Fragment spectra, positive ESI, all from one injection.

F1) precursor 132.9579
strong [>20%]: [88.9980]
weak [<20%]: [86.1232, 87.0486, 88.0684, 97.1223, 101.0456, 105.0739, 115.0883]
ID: Reads as inorganic or metal-containing ion. This scan alone may not settle the call. Elutes at 1.1 min.

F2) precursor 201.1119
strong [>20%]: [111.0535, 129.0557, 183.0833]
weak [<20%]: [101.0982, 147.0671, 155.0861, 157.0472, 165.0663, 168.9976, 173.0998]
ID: Ion formula probably C10H17O4+. This scan alone may not settle the call. Much of the strong signal is not assigned to this ion. Elutes at 1.2 min.

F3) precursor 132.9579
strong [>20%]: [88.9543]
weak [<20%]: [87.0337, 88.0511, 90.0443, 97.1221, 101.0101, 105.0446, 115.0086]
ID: Reads as inorganic or metal-containing ion. This scan alone may not settle the call. Elutes at 1.1 min.

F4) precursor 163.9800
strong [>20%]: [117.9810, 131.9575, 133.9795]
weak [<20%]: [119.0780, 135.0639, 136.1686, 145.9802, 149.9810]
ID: Reads as inorganic or metal-containing ion. This scan alone may not settle the call. Elutes at 1.2 min.

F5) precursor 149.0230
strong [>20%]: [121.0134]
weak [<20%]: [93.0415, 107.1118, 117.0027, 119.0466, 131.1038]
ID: Ion formula probably C8H5O3+. This scan alone may not settle the call. Much of the strong signal is not assigned to this ion. Elutes at 1.1 min.

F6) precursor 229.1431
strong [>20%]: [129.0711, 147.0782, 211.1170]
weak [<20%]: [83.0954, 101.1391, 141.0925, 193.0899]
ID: Composition C12H21O4+; not identified further. This scan alone may not settle the call. Much of the strong signal is not assigned to this ion. Elutes at 1.1 min.

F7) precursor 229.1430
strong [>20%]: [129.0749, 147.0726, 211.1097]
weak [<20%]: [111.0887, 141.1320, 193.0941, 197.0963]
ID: Ion formula probably C12H21O4+. This scan alone may not settle the call. Much of the strong signal is not assigned to this ion. Elutes at 1.1 min.

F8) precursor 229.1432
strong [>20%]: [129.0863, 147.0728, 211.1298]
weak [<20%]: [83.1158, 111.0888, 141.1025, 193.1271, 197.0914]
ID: Ion formula probably C12H21O4+. This scan alone may not settle the call. Elutes at 1.2 min.

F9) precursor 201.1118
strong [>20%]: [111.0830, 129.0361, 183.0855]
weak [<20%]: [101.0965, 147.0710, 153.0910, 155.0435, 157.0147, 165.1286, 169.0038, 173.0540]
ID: Ion formula probably C10H17O4+. This scan alone may not settle the call. Much of the strong signal is not assigned to this ion. Elutes at 1.1 min.

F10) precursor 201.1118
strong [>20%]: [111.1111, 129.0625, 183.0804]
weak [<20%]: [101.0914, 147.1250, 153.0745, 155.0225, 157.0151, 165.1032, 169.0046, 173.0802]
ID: Ion formula probably C10H17O4+. This scan alone may not settle the call. Much of the strong signal is not assigned to this ion. Elutes at 1.1 min.

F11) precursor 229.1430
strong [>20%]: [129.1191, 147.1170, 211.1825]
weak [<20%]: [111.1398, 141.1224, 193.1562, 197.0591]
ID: Ion formula probably C12H21O4+. Much of the strong signal is not assigned to this ion. Elutes at 1.1 min.

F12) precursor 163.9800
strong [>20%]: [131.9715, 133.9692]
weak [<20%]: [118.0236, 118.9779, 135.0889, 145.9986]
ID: Reads as inorganic or metal-containing ion. This scan alone may not settle the call. Elutes at 1.1 min.

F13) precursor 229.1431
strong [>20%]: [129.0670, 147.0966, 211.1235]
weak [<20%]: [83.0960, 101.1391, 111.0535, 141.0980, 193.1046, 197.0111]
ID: Ion formula probably C12H21O4+. This scan alone may not settle the call. Much of the strong signal is not assigned to this ion. Elutes at 1.1 min.

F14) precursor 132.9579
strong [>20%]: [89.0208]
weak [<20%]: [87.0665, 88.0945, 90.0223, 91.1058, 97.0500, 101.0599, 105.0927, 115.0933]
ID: Reads as inorganic or metal-containing ion. This scan alone may not settle the call. Elutes at 1.1 min.

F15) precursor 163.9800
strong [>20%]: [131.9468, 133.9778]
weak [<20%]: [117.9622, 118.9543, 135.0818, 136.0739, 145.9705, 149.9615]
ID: Likely iron adduct ion: FeC6H6NO+. This scan alone may not settle the call. Elutes at 1.1 min.

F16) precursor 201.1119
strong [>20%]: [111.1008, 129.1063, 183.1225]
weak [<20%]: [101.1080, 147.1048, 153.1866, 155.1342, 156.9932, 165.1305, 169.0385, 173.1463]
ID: Ion formula probably C10H17O4+. This scan alone may not settle the call. Much of the strong signal is not assigned to this ion. Elutes at 1.1 min.

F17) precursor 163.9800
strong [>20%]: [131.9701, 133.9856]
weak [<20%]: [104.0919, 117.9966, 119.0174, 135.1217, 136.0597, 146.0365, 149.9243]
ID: Reads as inorganic or metal-containing ion. This scan alone may not settle the call. Elutes at 1.1 min.

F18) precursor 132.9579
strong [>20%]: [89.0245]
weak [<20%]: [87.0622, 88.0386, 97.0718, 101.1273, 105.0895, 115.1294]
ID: Reads as inorganic or metal-containing ion. This scan alone may not settle the call. Elutes at 1.1 min.

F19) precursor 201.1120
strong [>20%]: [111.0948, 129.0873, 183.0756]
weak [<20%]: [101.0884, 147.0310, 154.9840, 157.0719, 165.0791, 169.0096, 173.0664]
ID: Ion formula probably C10H17O4+. This scan alone may not settle the call. Much of the strong signal is not assigned to this ion. Elutes at 1.1 min.

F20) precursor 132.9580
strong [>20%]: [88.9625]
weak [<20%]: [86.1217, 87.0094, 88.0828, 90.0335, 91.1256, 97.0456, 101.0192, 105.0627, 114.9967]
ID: Reads as inorganic or metal-containing ion. This scan alone may not settle the call. Elutes at 1.2 min.

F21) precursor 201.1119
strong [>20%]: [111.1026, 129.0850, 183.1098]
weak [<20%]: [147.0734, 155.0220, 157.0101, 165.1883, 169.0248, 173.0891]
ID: Ion formula probably C10H17O4+. This scan alone may not settle the call. Much of the strong signal is not assigned to this ion. Elutes at 1.2 min.

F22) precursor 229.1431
strong [>20%]: [129.0345, 147.0511, 211.1313 [C12H19O3+ (H2O lost)]]
weak [<20%]: [71.0849, 88.0916, 101.0976, 111.0855, 141.1130, 193.0987, 197.0394]
ID: Ion formula probably C12H21O4+. This scan alone may not settle the call. Elutes at 1.1 min.

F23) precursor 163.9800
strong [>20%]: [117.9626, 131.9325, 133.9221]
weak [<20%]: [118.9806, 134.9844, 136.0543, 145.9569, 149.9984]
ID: Reads as inorganic or metal-containing ion. This scan alone may not settle the call. Elutes at 1.1 min.

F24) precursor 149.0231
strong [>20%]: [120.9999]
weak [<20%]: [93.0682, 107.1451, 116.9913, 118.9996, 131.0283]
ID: Ion formula probably C8H5O3+. This scan alone may not settle the call. Much of the strong signal is not assigned to this ion. Elutes at 1.2 min.

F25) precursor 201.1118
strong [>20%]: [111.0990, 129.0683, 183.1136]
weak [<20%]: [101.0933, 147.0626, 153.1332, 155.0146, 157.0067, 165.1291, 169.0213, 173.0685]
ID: Ion formula probably C10H17O4+. This scan alone may not settle the call. Much of the strong signal is not assigned to this ion. Elutes at 1.1 min.

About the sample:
Organism: Homo sapiens
Acquired on: LTQ Orbitrap Velos (Thermo Scientific)
Material: maternal plasma
Study: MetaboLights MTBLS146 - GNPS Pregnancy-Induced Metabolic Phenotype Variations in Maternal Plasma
Tags: Homo sapiens
MassIVE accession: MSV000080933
